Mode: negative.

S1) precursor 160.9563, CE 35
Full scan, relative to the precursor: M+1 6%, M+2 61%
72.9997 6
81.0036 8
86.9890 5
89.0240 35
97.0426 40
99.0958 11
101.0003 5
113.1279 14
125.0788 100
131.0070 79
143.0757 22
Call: Ion formula probably C6H3Cl2O-. May be an in-source fragment. Some main peaks are unassigned, so the spectrum may be mixed. RT = 108 s

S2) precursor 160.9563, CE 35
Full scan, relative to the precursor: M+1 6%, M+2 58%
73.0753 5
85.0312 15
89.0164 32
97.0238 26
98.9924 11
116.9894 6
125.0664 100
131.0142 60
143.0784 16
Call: Ion formula probably C6H3Cl2O-. May be an in-source fragment. Some main peaks are unassigned, so the spectrum may be mixed. RT = 110 s

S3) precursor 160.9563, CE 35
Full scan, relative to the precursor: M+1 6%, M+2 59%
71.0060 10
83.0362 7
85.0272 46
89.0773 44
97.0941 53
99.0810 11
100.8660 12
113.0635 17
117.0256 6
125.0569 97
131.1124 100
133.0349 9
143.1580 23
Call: Ion formula probably C6H3Cl2O-. May be an in-source fragment. Some main peaks are unassigned, so the spectrum may be mixed. RT = 112 s

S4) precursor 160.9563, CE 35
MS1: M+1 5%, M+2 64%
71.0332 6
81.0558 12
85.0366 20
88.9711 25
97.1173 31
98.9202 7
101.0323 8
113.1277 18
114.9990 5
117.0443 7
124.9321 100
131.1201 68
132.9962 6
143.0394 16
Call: Ion formula probably C6H3Cl2O-. May be an in-source fragment. Some main peaks are unassigned, so the spectrum may be mixed. RT = 113 s

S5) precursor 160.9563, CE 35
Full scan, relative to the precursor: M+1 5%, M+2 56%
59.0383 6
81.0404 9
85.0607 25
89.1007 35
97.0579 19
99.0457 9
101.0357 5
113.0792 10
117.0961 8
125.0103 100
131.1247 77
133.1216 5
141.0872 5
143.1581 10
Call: Ion formula probably C6H3Cl2O-. May be an in-source fragment. Some main peaks are unassigned, so the spectrum may be mixed. RT = 115 s

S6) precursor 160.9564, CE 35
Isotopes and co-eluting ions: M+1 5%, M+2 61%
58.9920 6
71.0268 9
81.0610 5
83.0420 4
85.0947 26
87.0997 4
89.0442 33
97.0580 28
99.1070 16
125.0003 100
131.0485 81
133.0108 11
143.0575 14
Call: Ion formula probably C6H3Cl2O-. May be an in-source fragment. Some main peaks are unassigned, so the spectrum may be mixed. RT = 117 s

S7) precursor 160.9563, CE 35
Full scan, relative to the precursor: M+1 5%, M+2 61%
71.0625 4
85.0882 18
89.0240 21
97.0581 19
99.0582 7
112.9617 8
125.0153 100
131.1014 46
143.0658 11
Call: Ion formula probably C6H3Cl2O-. May be an in-source fragment. Some main peaks are unassigned, so the spectrum may be mixed. RT = 119 s

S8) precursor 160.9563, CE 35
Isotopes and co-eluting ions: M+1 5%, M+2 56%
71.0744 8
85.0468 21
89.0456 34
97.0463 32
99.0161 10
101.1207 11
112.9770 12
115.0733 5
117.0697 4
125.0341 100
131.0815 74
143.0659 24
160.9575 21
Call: Ion formula probably C6H3Cl2O-. May be an in-source fragment. Some main peaks are unassigned, so the spectrum may be mixed. RT = 121 s

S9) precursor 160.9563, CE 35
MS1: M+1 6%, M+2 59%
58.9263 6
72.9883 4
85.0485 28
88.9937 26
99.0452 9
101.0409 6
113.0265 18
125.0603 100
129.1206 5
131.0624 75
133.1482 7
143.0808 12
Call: Ion formula probably C6H3Cl2O-. May be an in-source fragment. Some main peaks are unassigned, so the spectrum may be mixed. RT = 122 s

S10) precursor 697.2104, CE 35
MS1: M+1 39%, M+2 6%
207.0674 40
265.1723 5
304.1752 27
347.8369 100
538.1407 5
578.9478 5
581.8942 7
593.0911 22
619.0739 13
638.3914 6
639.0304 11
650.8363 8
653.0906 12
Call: Ion formula probably C32H37N6O8S2-. This ion alone may not settle the call. Some main peaks are unassigned, so the spectrum may be mixed. RT = 123 s

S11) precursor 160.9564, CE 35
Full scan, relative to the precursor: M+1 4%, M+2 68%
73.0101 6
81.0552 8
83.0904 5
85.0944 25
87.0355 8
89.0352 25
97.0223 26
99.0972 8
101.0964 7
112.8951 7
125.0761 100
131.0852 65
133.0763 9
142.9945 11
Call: Ion formula probably C6H3Cl2O-. May be an in-source fragment. Some main peaks are unassigned, so the spectrum may be mixed. RT = 124 s

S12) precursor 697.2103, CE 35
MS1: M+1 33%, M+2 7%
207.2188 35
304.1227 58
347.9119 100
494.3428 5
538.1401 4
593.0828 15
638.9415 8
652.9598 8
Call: Ion formula probably C32H37N6O8S2-. This ion alone may not settle the call. Some main peaks are unassigned, so the spectrum may be mixed. RT = 124 s

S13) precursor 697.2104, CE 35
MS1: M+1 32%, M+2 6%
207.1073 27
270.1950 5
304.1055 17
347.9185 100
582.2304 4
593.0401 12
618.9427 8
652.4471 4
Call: Ion formula probably C32H37N6O8S2-. This ion alone may not settle the call. Some main peaks are unassigned, so the spectrum may be mixed. RT = 126 s

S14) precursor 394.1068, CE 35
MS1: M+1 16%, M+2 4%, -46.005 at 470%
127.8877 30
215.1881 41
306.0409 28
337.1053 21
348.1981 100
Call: Ion formula probably C17H20N3O6S-. This ion alone may not settle the call. Some main peaks are unassigned, so the spectrum may be mixed. RT = 128 s

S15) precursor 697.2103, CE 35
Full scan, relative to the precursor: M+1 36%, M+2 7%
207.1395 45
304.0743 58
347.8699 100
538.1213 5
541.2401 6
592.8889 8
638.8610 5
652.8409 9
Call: Ion formula probably C32H37N6O8S2-. This ion alone may not settle the call. (p = 0.76). RT = 128 s

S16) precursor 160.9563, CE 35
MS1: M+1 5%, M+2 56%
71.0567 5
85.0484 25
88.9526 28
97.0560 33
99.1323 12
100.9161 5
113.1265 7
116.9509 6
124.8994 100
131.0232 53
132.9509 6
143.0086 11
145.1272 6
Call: Ion formula probably C6H3Cl2O-. May be an in-source fragment. Some main peaks are unassigned, so the spectrum may be mixed. RT = 129 s

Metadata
Listed for the study as a whole: Jatropha curcas, blank sample
Acquired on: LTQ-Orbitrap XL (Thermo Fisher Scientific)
Sample metadata: tissue: fruit; isolate: KDRI2022_SE15_JC0002; dev stage: stage 2; organism: Jatropha curcas
Title: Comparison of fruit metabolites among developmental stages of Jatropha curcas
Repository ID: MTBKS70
